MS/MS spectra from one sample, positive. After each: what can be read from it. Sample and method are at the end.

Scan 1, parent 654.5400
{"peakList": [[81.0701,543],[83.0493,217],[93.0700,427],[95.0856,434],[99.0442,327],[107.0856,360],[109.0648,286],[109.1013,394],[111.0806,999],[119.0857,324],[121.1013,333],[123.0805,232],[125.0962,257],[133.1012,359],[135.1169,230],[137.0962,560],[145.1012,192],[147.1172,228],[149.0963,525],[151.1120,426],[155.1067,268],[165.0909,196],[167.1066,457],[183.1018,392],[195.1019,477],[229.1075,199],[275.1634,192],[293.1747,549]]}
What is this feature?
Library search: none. Formula: undetermined. Low-mass fragments fit 151.1120 C10H15O+, 149.0963 C10H13O+, 147.1172 C11H15+, 145.1012 C11H13+, 135.1169 C10H15+, 119.0857 C9H11+, 111.0806 C7H11O+, 109.1013 C8H13+, 107.0856 C8H11+, 99.0442 C5H7O2+, 95.0856 C7H11+, 93.0700 C7H9+, 83.0493 C5H7O+, 81.0701 C6H9+. RT = 7.1 min

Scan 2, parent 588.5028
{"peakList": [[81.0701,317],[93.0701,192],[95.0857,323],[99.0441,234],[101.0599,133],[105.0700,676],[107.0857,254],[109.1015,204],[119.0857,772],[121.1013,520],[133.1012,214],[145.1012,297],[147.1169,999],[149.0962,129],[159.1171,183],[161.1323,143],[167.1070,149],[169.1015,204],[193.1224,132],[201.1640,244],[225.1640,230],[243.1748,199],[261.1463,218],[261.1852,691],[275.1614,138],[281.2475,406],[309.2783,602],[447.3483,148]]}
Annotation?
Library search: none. Ranked ion formulas (unconfirmed): C34H70NO4S+ (score 0.13, explains 96%). Low-mass fragments fit 169.1015 C13H13+, 161.1323 C12H17+, 159.1171 C12H15+, 147.1169 C11H15+, 145.1012 C11H13+, 119.0857 C9H11+, 109.1015 C8H13+, 107.0857 C8H11+, 105.0700 C8H9+, 101.0599 C5H9O2+, 95.0857 C7H11+, 93.0701 C7H9+, 81.0701 C6H9+. RT = 7.1 min

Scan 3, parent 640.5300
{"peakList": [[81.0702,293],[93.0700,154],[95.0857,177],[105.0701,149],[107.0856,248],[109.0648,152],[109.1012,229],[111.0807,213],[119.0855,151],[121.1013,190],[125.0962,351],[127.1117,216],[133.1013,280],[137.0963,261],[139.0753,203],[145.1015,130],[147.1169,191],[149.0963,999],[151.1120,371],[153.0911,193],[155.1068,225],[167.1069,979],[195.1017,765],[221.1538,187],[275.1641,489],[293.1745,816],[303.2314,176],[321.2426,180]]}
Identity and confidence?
Best ion formula, uncertain: C41H70NO4+. Confidence 0.69. RT = 7.1 min.
Annotated peaks: 81.0702: C6H9+; 93.0700: C7H9+; 95.0857: C7H11+; 105.0701: C8H9+; 107.0856: C8H11+; 109.0648: C7H9O+; 109.1012: C8H13+; 111.0807: C7H11O+; 119.0855: C9H11+; 127.1117: C8H15O+; 137.0963: C9H13O+; 139.0753: C8H11O2+; 145.1015: C11H13+; 147.1169: C11H15+; 149.0963: C10H13O+; 151.1120: C10H15O+; 153.0911: C9H13O2+; 155.1068: C9H15O2+; 167.1069: C10H15O2+; 195.1017: C11H15O3+; 221.1538: C14H21O2+; 275.1641: C17H23O3+; 293.1745: C17H25O4+; 303.2314: C20H31O2+; 321.2426: C20H33O3+

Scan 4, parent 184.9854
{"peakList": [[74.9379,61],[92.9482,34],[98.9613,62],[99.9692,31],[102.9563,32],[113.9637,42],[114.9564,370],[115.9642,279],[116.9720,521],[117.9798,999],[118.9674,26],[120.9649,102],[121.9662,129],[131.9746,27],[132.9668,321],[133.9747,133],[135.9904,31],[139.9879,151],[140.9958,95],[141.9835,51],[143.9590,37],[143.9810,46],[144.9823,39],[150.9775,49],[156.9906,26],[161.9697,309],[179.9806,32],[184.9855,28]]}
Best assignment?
Reads as inorganic or metal-containing ion. Confidence 0.80. RT = 7.1 min

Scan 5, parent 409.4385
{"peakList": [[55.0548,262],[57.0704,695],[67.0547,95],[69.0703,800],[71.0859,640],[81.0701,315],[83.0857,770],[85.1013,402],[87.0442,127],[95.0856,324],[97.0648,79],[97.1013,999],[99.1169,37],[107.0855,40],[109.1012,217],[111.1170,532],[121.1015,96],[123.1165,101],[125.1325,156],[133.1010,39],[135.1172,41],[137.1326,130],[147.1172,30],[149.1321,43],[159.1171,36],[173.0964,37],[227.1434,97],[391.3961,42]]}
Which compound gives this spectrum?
Likely formula C28H56O ([M+H]+, ion C28H57O+). Confidence 0.85. RT = 7.1 min.
Annotated peaks: 55.0548: C4H7+; 57.0704: C4H9+; 67.0547: C5H7+; 69.0703: C5H9+; 71.0859: C5H11+; 81.0701: C6H9+; 83.0857: C6H11+; 85.1013: C6H13+; 95.0856: C7H11+; 97.1013: C7H13+; 109.1012: C8H13+; 111.1170: C8H15+; 123.1165: C9H15+; 125.1325: C9H17+; 137.1326: C10H17+

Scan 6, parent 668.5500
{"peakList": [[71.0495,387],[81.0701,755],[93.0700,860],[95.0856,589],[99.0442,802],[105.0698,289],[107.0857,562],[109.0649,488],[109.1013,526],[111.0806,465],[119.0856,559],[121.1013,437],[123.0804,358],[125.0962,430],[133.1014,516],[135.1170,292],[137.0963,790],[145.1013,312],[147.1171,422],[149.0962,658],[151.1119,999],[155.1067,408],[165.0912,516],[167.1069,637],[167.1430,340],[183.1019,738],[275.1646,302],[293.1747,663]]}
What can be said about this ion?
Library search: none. Formula: undetermined. Low-mass fragments fit 151.1119 C10H15O+, 147.1171 C11H15+, 145.1013 C11H13+, 137.0963 C9H13O+, 135.1170 C10H15+, 119.0856 C9H11+, 111.0806 C7H11O+, 109.1013 C8H13+, 109.0649 C7H9O+, 107.0857 C8H11+, 105.0698 C8H9+, 99.0442 C5H7O2+, 95.0856 C7H11+, 93.0700 C7H9+, 81.0701 C6H9+, 71.0495 C4H7O+. RT = 7.1 min

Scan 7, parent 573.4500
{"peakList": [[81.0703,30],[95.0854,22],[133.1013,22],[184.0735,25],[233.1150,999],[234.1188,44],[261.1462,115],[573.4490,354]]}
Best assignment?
Best ion formula, uncertain: C34H62NaO5+. This ion alone may not settle the call. Confidence 0.79. RT = 7.2 min.
Annotated peaks: 233.1150: C12H18NaO3+; 261.1462: C14H22NaO3+; 573.4490: C34H62NaO5+ precursor

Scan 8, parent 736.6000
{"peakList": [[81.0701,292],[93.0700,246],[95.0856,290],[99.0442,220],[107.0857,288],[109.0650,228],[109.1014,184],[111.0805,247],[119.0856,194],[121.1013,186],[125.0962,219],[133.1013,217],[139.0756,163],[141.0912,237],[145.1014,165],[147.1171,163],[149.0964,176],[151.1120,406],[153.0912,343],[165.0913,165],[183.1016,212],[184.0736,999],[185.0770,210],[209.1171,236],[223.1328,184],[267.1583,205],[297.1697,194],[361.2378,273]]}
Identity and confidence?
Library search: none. Formula: undetermined. Low-mass fragments fit 151.1120 C10H15O+, 149.0964 C10H13O+, 147.1171 C11H15+, 145.1014 C11H13+, 141.0912 C8H13O2+, 119.0856 C9H11+, 109.1014 C8H13+, 109.0650 C7H9O+, 107.0857 C8H11+, 99.0442 C5H7O2+, 95.0856 C7H11+, 93.0700 C7H9+, 81.0701 C6H9+. RT = 7.2 min

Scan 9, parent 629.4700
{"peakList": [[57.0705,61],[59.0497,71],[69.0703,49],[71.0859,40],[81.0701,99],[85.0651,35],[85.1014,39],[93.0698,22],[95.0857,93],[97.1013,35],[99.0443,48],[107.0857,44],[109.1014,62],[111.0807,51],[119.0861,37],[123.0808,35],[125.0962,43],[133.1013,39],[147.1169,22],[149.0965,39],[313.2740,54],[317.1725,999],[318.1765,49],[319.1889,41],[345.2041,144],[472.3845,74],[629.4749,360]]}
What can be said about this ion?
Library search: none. Formula: undetermined. Low-mass fragments fit 111.0807 C7H11O+, 109.1014 C8H13+, 95.0857 C7H11+, 81.0701 C6H9+, 59.0497 C3H7O+, 57.0705 C4H9+. RT = 7.2 min

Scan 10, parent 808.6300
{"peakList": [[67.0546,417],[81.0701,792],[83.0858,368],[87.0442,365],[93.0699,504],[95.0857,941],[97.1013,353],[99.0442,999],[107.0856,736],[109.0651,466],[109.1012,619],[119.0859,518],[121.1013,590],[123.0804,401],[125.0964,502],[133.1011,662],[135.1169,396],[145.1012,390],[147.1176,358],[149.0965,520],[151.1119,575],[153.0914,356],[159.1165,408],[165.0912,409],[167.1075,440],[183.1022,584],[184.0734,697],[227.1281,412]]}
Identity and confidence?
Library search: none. Formula: undetermined. Low-mass fragments fit 167.1075 C10H15O2+, 159.1165 C12H15+, 151.1119 C10H15O+, 149.0965 C10H13O+, 147.1176 C11H15+, 145.1012 C11H13+, 135.1169 C10H15+, 119.0859 C9H11+, 109.1012 C8H13+, 109.0651 C7H9O+, 107.0856 C8H11+, 99.0442 C5H7O2+, 97.1013 C7H13+, 95.0857 C7H11+, 93.0699 C7H9+, 87.0442 C4H7O2+, 83.0858 C6H11+, 81.0701 C6H9+, 67.0546 C5H7+. RT = 7.2 min

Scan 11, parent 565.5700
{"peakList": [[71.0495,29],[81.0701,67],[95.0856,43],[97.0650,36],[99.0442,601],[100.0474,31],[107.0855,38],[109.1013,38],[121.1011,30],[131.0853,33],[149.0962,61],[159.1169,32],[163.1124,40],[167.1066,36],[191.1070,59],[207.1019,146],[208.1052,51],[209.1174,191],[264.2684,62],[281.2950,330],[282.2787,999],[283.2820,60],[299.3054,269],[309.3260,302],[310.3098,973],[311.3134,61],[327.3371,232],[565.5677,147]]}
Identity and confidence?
[M+H]+ of C36H72N2O2; a weak lead is N-[2-(hexadecanoylamino)ethyl]octadecanamide, CCCCCCCCCCCCCCCCCC(=O)NCCNC(=O)CCCCCCCCCCCCCCC or something close to it. This scan alone may not settle the call. Confidence 0.57. RT = 7.2 min.
Annotated peaks: 81.0701: C6H9+; 95.0856: C7H11+; 99.0442: C5H7O2+; 149.0962: C10H13O+; 163.1124: C11H15O+; 264.2684: C18H34N+; 281.2950: C18H37N2+; 282.2787: C18H36NO+; 299.3054: C18H39N2O+; 309.3260: C20H41N2+; 310.3098: C20H40NO+; 327.3371: C20H43N2O+; 565.5677: C36H73N2O2+ precursor
Structure candidates for C36H72N2O2 [M+H]+, most likely first: N-[2-(hexadecanoylamino)ethyl]octadecanamide, CCCCCCCCCCCCCCCCCC(=O)NCCNC(=O)CCCCCCCCCCCCCCC: 0.57; other: 0.43

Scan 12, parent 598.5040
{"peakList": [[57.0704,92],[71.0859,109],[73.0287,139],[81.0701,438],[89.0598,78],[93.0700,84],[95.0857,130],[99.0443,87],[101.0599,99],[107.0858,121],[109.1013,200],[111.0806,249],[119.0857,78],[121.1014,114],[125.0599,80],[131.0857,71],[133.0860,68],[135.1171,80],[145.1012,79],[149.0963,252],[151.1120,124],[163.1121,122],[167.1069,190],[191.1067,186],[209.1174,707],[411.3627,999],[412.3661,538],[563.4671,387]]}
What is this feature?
Best ion formula, uncertain: C35H68NO6+. Confidence 0.59. RT = 7.2 min.
Annotated peaks: 57.0704: C4H9+; 71.0859: C5H11+; 73.0287: C3H5O2+; 81.0701: C6H9+; 93.0700: C7H9+; 95.0857: C7H11+; 99.0443: C5H7O2+; 101.0599: C5H9O2+; 107.0858: C8H11+; 109.1013: C8H13+; 111.0806: C7H11O+; 119.0857: C9H11+; 125.0599: C7H9O2+; 131.0857: C10H11+; 135.1171: C10H15+; 145.1012: C11H13+; 149.0963: C10H13O+; 151.1120: C10H15O+; 163.1121: C11H15O+; 167.1069: C10H15O2+; 191.1067: C12H15O2+; 209.1174: C12H17O3+; 563.4671: C35H63O5+

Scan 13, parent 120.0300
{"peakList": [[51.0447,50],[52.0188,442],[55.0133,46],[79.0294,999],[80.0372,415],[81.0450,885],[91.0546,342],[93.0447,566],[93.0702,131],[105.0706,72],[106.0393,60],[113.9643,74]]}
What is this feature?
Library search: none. Formula: undetermined. Low-mass fragments fit 81.0450 C4H5N2+, 52.0188 C3H2N+. RT = 7.2 min

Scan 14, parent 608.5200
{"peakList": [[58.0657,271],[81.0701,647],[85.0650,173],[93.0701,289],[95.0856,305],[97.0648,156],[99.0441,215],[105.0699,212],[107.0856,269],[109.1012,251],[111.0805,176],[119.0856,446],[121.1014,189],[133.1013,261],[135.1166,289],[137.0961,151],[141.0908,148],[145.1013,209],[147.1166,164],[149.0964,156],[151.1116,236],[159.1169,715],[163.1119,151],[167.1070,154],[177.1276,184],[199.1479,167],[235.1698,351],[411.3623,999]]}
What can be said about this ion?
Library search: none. Formula: undetermined. Low-mass fragments fit 163.1119 C11H15O+, 159.1169 C12H15+, 149.0964 C10H13O+, 147.1166 C11H15+, 145.1013 C11H13+, 135.1166 C10H15+, 119.0856 C9H11+, 109.1012 C8H13+, 107.0856 C8H11+, 105.0699 C8H9+, 95.0856 C7H11+, 93.0701 C7H9+, 85.0650 C5H9O+, 81.0701 C6H9+, 58.0657 C3H8N+. RT = 7.2 min

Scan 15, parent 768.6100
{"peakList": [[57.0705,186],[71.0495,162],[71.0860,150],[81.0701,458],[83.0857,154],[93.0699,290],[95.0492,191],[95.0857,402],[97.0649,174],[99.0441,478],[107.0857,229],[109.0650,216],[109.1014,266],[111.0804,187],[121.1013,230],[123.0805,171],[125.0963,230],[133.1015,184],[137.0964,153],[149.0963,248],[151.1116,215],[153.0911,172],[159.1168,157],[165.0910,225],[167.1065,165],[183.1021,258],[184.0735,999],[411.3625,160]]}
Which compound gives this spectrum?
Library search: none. Formula: undetermined. Low-mass fragments fit 159.1168 C12H15+, 149.0963 C10H13O+, 137.0964 C9H13O+, 109.1014 C8H13+, 109.0650 C7H9O+, 107.0857 C8H11+, 99.0441 C5H7O2+, 95.0857 C7H11+, 95.0492 C6H7O+, 93.0699 C7H9+, 83.0857 C6H11+, 81.0701 C6H9+, 71.0860 C5H11+, 71.0495 C4H7O+, 57.0705 C4H9+. RT = 7.2 min

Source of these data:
Source: Homo sapiens
Mass spectrometer: Q Exactive
Preparation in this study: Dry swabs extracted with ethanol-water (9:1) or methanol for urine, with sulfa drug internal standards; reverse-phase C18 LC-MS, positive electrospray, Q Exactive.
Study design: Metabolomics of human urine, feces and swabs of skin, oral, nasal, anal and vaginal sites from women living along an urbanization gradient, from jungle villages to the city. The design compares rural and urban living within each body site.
Run details: method: C18 positive ESI, Q Exactive; extract: ethanol-water (9:1); clinical group: healthy; material: vagina
Title: Amerindians UrbanizationGradient
Keywords: feces, urine, skin, urban
Repository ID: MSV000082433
